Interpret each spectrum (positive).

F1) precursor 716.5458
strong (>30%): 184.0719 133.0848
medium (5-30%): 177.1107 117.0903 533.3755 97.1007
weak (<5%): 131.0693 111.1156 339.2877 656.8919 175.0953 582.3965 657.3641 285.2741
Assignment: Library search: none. No formula scored well. Low-mass fragments fit 133.0848 C6H13O3+, 117.0903 C6H13O2+, 97.1007 C7H13+. RT 19.4 min.

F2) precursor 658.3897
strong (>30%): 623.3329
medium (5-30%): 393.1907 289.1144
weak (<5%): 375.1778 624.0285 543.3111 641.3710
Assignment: Composition C37H56NO9+; not identified further. This scan alone may not settle the call. Some main peaks are unassigned, so the spectrum may be mixed. RT 18.6 min.

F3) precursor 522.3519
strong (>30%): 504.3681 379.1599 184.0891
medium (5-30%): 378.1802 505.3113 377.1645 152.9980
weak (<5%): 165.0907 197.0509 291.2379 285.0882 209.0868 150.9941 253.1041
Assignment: Composition C26H53NO7P+; not identified further. This scan alone may not settle the call. Some main peaks are unassigned, so the spectrum may be mixed. RT 18.6 min.

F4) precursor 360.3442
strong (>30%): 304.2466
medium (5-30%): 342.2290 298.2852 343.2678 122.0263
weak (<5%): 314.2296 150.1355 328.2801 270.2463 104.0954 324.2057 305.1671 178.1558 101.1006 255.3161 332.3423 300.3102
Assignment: Best ion formula, uncertain: C21H46NO3+. RT 18.9 min.

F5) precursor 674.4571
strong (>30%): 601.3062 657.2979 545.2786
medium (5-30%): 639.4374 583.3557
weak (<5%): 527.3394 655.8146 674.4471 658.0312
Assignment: Best ion formula, uncertain: C39H64NO8+. This scan alone may not settle the call. Some main peaks are unassigned, so the spectrum may be mixed. RT 19.3 min.

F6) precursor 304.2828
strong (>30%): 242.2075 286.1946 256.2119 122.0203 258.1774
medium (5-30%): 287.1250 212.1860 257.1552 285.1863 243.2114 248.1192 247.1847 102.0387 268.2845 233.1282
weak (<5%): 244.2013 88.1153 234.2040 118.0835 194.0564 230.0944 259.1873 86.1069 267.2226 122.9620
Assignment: Best ion formula, uncertain: C17H38NO3+. This scan alone may not settle the call. Some main peaks are unassigned, so the spectrum may be mixed. RT 19.1 min.

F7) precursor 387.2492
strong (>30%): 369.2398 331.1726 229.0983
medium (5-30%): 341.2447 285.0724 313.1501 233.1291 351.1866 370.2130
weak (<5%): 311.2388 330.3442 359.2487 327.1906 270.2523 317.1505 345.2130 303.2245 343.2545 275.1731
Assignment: Best ion formula, uncertain: C24H35O4+. Some main peaks are unassigned, so the spectrum may be mixed. RT 19.0 min.

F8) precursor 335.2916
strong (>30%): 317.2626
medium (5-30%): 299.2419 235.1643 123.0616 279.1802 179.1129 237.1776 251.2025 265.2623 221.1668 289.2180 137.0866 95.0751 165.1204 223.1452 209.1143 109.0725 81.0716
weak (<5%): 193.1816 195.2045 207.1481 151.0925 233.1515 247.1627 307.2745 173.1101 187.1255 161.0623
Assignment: Composition C22H39O2+; not identified further. This scan alone may not settle the call. Some main peaks are unassigned, so the spectrum may be mixed. RT 18.8 min.

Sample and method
Sample origin: Homo sapiens
Instrument: LTQ Orbitrap Velos
Study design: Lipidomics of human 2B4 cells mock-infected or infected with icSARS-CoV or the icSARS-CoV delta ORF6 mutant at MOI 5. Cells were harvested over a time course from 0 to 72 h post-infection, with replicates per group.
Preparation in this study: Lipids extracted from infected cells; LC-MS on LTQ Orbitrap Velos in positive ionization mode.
Run details: strain: 2B4; dose: MOI 5; treatment: icSARS-CoV delta ORF6 mutant infection; method: lipidomics, positive ionization, LTQ Orbitrap Velos; time: 60 h post-infection; material: cells
Project: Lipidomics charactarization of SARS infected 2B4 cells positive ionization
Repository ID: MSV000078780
